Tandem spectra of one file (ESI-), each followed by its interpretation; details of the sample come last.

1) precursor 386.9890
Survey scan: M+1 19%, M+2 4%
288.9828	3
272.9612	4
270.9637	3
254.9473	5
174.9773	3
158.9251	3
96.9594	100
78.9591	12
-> Reads as inorganic or metal-containing ion. Estimated probability 0.65. Eluted at 7.3 min.

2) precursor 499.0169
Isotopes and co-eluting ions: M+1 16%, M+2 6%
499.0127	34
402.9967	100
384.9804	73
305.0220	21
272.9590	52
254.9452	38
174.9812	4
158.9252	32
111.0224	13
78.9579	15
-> Reads as inorganic or metal-containing ion. Estimated probability 0.80. Eluted at 7.3 min.

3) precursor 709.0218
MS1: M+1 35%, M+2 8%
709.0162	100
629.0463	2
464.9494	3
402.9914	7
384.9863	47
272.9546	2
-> Ion C18H24N4O20P3-, likely [M-H]- of C18H25N4O20P3; structure open. Likely class: Pyrimidine nucleotides. A better scan would help confirm this. Estimated probability 0.78. Eluted at 7.3 min.
Ranked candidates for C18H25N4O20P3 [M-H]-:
  O=c1ccn(C2OC(COP(=O)(O)OP(=O)(O)OP(=O)(O)OCC3OC(n4ccc(=O)[nH]c4=O)C(O)C3O)C(O)C2O)c(=O)[nH]1 (0.20)
  O=c1ccn(C2OC(COP(=O)(O)OC3C(COP(=O)(O)O)OC(n4ccc(=O)[nH]c4=O)C3O)C(OP(=O)(O)O)C2O)c(=O)[nH]1 (0.11)
  O=c1ccn(C2OC(COP(=O)(OCC3OC(n4ccc(=O)[nH]c4=O)C(O)C3O)OP(=O)(O)OP(=O)(O)O)C(O)C2O)c(=O)[nH]1 (0.07)
  O=c1ccn(C2OC(COP(=O)(O)OC3C(CO)OC(n4ccc(=O)[nH]c4=O)C3OP(=O)(O)OP(=O)(O)O)C(O)C2O)c(=O)[nH]1 (0.04)
  O=c1ccn(C2OC(COP(=O)(O)OP(=O)(O)OC3C(COP(=O)(O)O)OC(n4ccc(=O)[nH]c4=O)C3O)C(O)C2O)c(=O)[nH]1 (in silico) (0.03)
  none of these (0.55)

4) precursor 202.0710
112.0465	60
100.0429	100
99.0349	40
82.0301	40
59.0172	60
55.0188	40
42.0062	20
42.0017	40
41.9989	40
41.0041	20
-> Ion formula C8H12NO5-; adduct and structure open. A better scan would help confirm this. Much of the strong signal is not assigned to this ion. Eluted at 7.3 min.

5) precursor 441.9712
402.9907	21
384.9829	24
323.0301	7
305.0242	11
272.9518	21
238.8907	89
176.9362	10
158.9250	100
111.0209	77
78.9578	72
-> Reads as inorganic or metal-containing ion. Estimated probability 0.65. Eluted at 7.3 min.

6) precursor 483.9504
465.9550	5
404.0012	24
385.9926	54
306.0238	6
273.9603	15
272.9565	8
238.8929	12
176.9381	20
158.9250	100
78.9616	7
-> Reads as inorganic or metal-containing ion. Estimated probability 0.80. The spectrum may be mixed. Eluted at 7.3 min.

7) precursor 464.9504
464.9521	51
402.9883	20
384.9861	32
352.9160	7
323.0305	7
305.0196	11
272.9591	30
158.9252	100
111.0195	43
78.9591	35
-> Reads as inorganic or metal-containing ion. Estimated probability 0.80. Eluted at 7.4 min.

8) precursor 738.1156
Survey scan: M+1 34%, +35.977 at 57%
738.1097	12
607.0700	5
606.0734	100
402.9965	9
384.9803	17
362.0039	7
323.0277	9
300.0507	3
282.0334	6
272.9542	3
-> Best ion formula, uncertain: C22H34N3O21P2-. Estimated probability 0.70. Eluted at 7.4 min.
Fragment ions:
  m/z 738.1097 C22H34N3O21P2- precursor
  m/z 606.0734 C17H26N3O17P2-

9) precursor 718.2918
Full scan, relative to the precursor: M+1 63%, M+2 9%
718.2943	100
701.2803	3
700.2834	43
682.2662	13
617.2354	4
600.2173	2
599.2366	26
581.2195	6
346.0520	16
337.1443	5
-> Mass differences fit H2O to 700.2834, 2 H2O to 682.2662. Formula candidates: C32H48NO17- (90% of fragment height). If right, neutral C32H49NO17, [M-H]-. If C32H48NO17-: fragments: 700.2834 C32H46NO16-, 682.2662 C32H44NO15-, 600.2173 C23H38NO17-, 599.2366 C28H39O14-, 581.2195 C28H37O13-, 337.1443 C21H21O4-. Eluted at 7.4 min.

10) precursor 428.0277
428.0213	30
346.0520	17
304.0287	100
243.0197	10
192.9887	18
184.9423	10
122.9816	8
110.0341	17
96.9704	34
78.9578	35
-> Ion C11H16N3O11P2-, likely [M-H]- of C11H17N3O11P2; structure open. A better scan would help confirm this. Estimated probability 0.88. Eluted at 7.4 min.
Ranked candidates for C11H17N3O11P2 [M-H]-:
  C=COP(=O)(O)OP(=O)(O)OCC1OC(n2ccc(N)nc2=O)C(O)C1O (in silico) (0.18)
  none of these (0.82)
Fragment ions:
  m/z 428.0213 C11H16N3O11P2- precursor
  m/z 243.0197 C6H13O6P2-
  m/z 192.9887 C3H4N3O5P-•
  m/z 184.9423 C2H3O6P2-
  m/z 96.9704 H2O4P-
  m/z 78.9578 O3P-

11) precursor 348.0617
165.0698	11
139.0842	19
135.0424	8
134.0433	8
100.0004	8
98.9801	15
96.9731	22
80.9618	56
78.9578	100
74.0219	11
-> [M-H]- of C10H14N5O7P; best candidate, uncertain: adenosine 5'-monophosphate, Nc1ncnc2c1ncn2C1OC(COP(=O)(O)O)C(O)C1O. The selected precursor is its M+2 isotope peak. Estimated probability 0.67. Eluted at 7.4 min.

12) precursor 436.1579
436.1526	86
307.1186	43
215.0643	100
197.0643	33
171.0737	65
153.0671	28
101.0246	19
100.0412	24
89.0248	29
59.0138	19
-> Fragments with one fitting formula: 101.0246 C4H5O3-, 100.0412 C4H6NO2-, 89.0248 C3H5O3-, 59.0138 C2H3O2-. Eluted at 7.4 min.

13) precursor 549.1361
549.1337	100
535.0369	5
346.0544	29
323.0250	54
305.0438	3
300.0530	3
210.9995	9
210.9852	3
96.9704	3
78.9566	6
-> Mass differences fit C8H13NO5 to 346.0544. Eluted at 7.4 min.

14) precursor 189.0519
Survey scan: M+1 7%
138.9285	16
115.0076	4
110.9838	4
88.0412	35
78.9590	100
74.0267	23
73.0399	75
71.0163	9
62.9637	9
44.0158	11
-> Ion formula C6H9N2O5-; adduct and structure open. Much of the strong signal is not assigned to this ion. Eluted at 7.5 min.

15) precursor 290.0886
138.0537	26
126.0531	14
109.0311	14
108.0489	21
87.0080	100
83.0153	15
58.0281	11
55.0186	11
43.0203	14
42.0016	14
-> Ion C11H16NO8-, likely [M-H]- of C11H17NO8; structure open. A better scan would help confirm this. Estimated probability 0.84. Eluted at 7.5 min.
Ranked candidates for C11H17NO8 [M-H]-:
  5-N-Acetyl-2-deoxy-2,3-didehydro-neuraminic acid, CC(=O)NC1C(O)C=C(C(=O)O)OC1C(O)C(O)CO (0.30)
  N-acetyl-2,7-anhydro-alpha-neuraminic acid, CC(=O)NC1C(O)CC2(C(=O)O)OC(C(O)CO)C1O2 (0.09)
  C=C(OC1C(O)C(CO)OC(O)C1NC(C)=O)C(=O)O (0.08)
  CC(=O)NC1C=C(C(=O)O)OC(C(O)C(O)CO)C1O (0.06)
  none of these (0.47)
Fragment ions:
  m/z 87.0080 C3H3O3-
  m/z 55.0186 C3H3O-

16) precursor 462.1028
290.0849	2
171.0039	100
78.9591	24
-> Best ion formula, uncertain: C14H25NO14P-. This ion alone may not settle the call. Much of the strong signal is not assigned to this ion. Eluted at 7.5 min.

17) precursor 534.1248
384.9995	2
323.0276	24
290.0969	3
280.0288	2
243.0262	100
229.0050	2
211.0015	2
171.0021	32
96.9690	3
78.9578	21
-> Tentatively COC1OC(COP(=O)(O)OC2(C(=O)O)CC(O)C(NC(C)=O)C(C(O)C(O)CO)O2)C(O)C1O or a related isomer (C17H30NO16P, [M-H]-). Estimated probability 0.51. Eluted at 7.5 min.
Ranked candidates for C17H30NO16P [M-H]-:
  COC1OC(COP(=O)(O)OC2(C(=O)O)CC(O)C(NC(C)=O)C(C(O)C(O)CO)O2)C(O)C1O (0.41)
  none of these (0.59)
Fragment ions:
  m/z 323.0276 C10H11O12-
  m/z 243.0262 C6H12O8P-
  m/z 78.9578 O3P-

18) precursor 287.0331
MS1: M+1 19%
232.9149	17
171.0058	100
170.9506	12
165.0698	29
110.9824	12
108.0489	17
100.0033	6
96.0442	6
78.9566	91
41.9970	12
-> Fragments with one fitting formula: 100.0033 C3H2NO3-. Formula candidates: C14H11N2OS2- (63% of fragment height). Eluted at 7.5 min.

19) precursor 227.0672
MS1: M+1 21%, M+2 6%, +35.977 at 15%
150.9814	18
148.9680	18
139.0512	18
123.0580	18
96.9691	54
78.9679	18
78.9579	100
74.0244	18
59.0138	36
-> Fragments with one fitting formula: 74.0244 C2H4NO2-, 59.0138 C2H3O2-. Eluted at 7.5 min.

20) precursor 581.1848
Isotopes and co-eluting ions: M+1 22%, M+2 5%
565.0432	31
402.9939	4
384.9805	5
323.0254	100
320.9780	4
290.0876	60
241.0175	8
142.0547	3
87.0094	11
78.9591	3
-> Best ion formula, uncertain: C22H33N2O16-. This ion alone may not settle the call. Estimated probability 0.84. Eluted at 7.5 min.
Fragment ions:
  m/z 323.0254 C10H11O12-
  m/z 290.0876 C11H16NO8-
  m/z 87.0094 C3H3O3-

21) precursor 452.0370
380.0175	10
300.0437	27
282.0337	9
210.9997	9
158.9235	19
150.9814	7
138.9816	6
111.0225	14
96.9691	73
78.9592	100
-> Reads as inorganic or metal-containing ion. A better scan would help confirm this. Estimated probability 0.70. Eluted at 7.5 min.

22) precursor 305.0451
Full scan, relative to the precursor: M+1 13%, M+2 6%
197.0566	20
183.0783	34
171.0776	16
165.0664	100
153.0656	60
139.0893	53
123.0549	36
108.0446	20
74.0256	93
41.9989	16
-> Best ion formula, uncertain: C10H13N2O7S-. Estimated probability 0.63. Eluted at 7.5 min.
Fragment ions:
  m/z 197.0566 C8H9N2O4-
  m/z 183.0783 C8H11N2O3-
  m/z 171.0776 C7H11N2O3-
  m/z 165.0664 C8H9N2O2-
  m/z 153.0656 C7H9N2O2-
  m/z 108.0446 C6H6NO-
  m/z 74.0256 C2H4NO2-
  m/z 41.9989 CNO-

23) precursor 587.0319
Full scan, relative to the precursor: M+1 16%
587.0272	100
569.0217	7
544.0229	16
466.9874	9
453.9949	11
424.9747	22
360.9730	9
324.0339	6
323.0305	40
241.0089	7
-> [M+Na-2H]- of C15H24N2O17P2; probably Uridine diphosphate glucose, O=c1nc(O)ccn1C1OC(COP(=O)(O)OP(=O)(O)OC2OC(CO)C(O)C(O)C2O)C(O)C1O or a near isomer. Likely class: Pyrimidine nucleotides. This ion alone may not settle the call. Estimated probability 0.83. Eluted at 7.5 min.
Fragment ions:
  m/z 587.0272 C15H22N2NaO17P2- precursor
  m/z 569.0217 C15H20N2NaO16P2- (H2O lost)
  m/z 544.0229 C14H21NNaO16P2- (HNCO lost)

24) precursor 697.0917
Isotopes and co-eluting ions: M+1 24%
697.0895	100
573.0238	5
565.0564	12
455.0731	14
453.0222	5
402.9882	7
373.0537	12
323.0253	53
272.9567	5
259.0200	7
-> Ion C20H31N2O21P2-, likely [M-H]- of C20H32N2O21P2; structure open. Likely class: Pyrimidine nucleotides. Estimated probability 0.83. Eluted at 7.5 min.
Ranked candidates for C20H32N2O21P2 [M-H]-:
  O=c1nc(O)ccn1C1OC(COP(=O)(O)OP(=O)(O)OC2OCC(O)C(O)C2OC2OC(CO)C(O)C(O)C2O)C(O)C1O (in silico) (0.08)
  O=c1nc(O)ccn1C1OC(COP(=O)(O)OP(=O)(O)OC2OC(CO)C(O)C(O)C2OC2OCC(O)C(O)C2O)C(O)C1O (in silico) (0.03)
  none of these (0.89)

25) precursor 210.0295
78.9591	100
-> [M-H]- of C4H10N3O5P, probably Phosphocreatine, CN(CC(=O)O)C(=N)NP(=O)(O)O. Likely class: Carboxylic acids and derivatives. Estimated probability 0.79. Eluted at 7.6 min.
Ranked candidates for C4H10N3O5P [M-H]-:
  Phosphocreatine, CN(CC(=O)O)C(=N)NP(=O)(O)O (0.79)
  CC(NC(=N)NP(=O)(O)O)C(=O)O (in silico) (0.03)
  none of these (0.18)
Fragment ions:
  m/z 78.9591 O3P- metaphosphate

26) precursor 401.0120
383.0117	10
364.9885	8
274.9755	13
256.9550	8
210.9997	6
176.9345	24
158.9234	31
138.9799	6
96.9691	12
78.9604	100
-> Reads as inorganic or metal-containing ion. Estimated probability 0.80. Eluted at 7.6 min.

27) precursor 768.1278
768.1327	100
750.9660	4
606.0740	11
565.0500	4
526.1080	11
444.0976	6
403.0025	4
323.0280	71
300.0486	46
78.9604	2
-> Ion C23H36N3O22P2-, likely [M-H]- of C23H37N3O22P2; structure open. Estimated probability 0.88. Eluted at 7.6 min.
Ranked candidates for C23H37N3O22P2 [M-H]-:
  CC(=O)NC1C(OP(=O)(O)OP(=O)(O)OCC2OC(n3ccc(=O)[nH]c3=O)C(O)C2O)OC(CO)C(O)C1OC1OC(CO)C(O)C(O)C1O (0.35)
  CC(=O)NC1C(OP(=O)(O)OP(=O)(O)OCC2OC(n3ccc(=O)[nH]c3=O)C(O)C2O)OC(CO)C(OC2OC(CO)C(O)C(O)C2O)C1O (0.19)
  none of these (0.46)
Fragment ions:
  m/z 768.1327 C23H36N3O22P2- precursor
  m/z 606.0740 C17H26N3O17P2-

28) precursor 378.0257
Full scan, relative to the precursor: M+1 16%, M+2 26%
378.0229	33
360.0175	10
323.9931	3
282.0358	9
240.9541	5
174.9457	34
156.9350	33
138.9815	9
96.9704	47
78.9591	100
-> Reads as inorganic or metal-containing ion. Estimated probability 0.80. Eluted at 7.7 min.

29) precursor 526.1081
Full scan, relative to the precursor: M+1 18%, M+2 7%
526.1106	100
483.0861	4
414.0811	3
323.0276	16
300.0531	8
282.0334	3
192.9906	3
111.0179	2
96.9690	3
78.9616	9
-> Best ion formula, uncertain: C18H21N7O10P-. This ion alone may not settle the call. Estimated probability 0.74. Eluted at 7.7 min.
Fragment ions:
  m/z 526.1106 C18H21N7O10P- precursor
  m/z 96.9690 H2O4P-

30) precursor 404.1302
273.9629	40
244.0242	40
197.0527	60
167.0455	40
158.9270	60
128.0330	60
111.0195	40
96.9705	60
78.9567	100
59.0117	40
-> Fragments with one fitting formula: 111.0195 C4H3N2O2-. The spectrum may be mixed. Eluted at 7.7 min.

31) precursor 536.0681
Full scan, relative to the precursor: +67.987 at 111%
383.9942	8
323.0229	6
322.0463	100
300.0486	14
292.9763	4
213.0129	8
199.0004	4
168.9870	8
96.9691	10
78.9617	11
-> Best ion formula, uncertain: C14H24N3O15P2-. Likely class: Pyrimidine nucleotides. Estimated probability 0.66. Eluted at 7.7 min.
Ranked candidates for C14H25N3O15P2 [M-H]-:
  Cytidine diphosphate ribitol, N=c1ccn(C2OC(COP(=O)(O)OP(=O)(O)OCC(O)C(O)C(O)CO)C(O)C2O)c(O)n1 (0.38)
  CC(O)(CO)C(O)COP(=O)(O)OOP(=O)(O)OCC1OC(n2ccc(N)nc2=O)C(O)C1O (0.04)
  Nc1ccn(C2OC(COP(=O)(O)OP(=O)(O)OCC(O)C(O)(CO)CO)C(O)C2O)c(=O)n1 (in silico) (0.04)
  none of these (0.54)
Fragment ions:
  m/z 96.9691 H2O4P-

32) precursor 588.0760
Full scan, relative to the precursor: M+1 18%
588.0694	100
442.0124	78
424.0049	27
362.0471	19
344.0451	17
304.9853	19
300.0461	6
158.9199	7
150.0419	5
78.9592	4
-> [M-H]- of C16H25N5O15P2; probably GDP-L-fucose, CC1OC(OP(=O)(O)OP(=O)(O)OCC2OC(n3cnc4c(=O)[nH]c(N)nc43)C(O)C2O)C(O)C(O)C1O or a near isomer. Likely class: Purine nucleotides. Estimated probability 0.76. Eluted at 7.7 min.
Ranked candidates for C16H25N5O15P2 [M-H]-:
  GDP-L-fucose, CC1OC(OP(=O)(O)OP(=O)(O)OCC2OC(n3cnc4c(=O)[nH]c(N)nc43)C(O)C2O)C(O)C(O)C1O (0.76)
  CC(OP(=O)(OCC1OC(n2cnc3c(=O)[nH]c(N)nc32)C(O)C1O)OP(=O)(O)O)C(O)C(O)C(O)C=O (0.07)
  none of these (0.17)
Fragment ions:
  m/z 588.0694 C16H24N5O15P2- precursor
  m/z 78.9592 O3P-

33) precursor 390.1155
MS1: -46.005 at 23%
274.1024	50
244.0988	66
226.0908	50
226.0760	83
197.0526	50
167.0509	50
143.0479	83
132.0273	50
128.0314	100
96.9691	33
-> Best ion formula, uncertain: C14H20N3O10-. Estimated probability 0.58. Eluted at 7.7 min.
Fragment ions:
  m/z 274.1024 C10H16N3O6-
  m/z 226.0760 C13H10N2O2-•
  m/z 167.0509 C12H7O-
  m/z 143.0479 C8H5N3-•

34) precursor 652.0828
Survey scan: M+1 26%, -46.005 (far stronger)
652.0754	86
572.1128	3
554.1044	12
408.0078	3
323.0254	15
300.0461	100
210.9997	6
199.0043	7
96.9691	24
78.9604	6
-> Best ion formula, uncertain: C19H24N7O15P2-. A better scan would help confirm this. Estimated probability 0.70. Eluted at 7.7 min.
Fragment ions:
  m/z 652.0754 C19H24N7O15P2- precursor
  m/z 554.1044 C19H21N7O11P- (H3PO4 lost)
  m/z 96.9691 H2O4P-

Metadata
Organism or sample type: Homo sapiens
Mass spectrometer: ABI Sciex 6600 TripleTOF
Study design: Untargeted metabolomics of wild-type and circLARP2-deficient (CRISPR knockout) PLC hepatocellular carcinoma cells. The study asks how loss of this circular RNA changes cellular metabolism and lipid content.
Preparation in this study: Cells washed with PBS, extracted with cold methanol/acetonitrile (1:1), dried, redissolved in acetonitrile/water; HILIC (BEH Amide) with ammonium acetate/hydroxide and acetonitrile gradient; AB Sciex 6600 TripleTOF, positive and negative modes.
Run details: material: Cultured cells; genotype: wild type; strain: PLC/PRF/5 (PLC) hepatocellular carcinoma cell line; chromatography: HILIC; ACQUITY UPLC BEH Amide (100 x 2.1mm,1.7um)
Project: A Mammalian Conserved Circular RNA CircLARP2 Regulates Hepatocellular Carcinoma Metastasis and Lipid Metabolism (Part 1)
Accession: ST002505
